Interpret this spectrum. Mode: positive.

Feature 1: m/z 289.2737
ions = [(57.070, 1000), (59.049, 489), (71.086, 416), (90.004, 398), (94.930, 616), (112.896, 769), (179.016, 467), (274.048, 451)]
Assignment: Tentative composition C17H37O3+. A better scan would help confirm this. Some main peaks are unassigned, so the spectrum may be mixed. Observed at 770 s. Collision energy 35.

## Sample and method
Sample origin: Vibrio cholerae
Acquired on: Thermo Fusion Orbitrap
Study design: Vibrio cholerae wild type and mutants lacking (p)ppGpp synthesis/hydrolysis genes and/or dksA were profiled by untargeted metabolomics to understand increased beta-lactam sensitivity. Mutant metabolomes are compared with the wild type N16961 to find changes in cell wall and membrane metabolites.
Method: hilic pos
Strain: N16961 background
Material: bacterial cells
Sample: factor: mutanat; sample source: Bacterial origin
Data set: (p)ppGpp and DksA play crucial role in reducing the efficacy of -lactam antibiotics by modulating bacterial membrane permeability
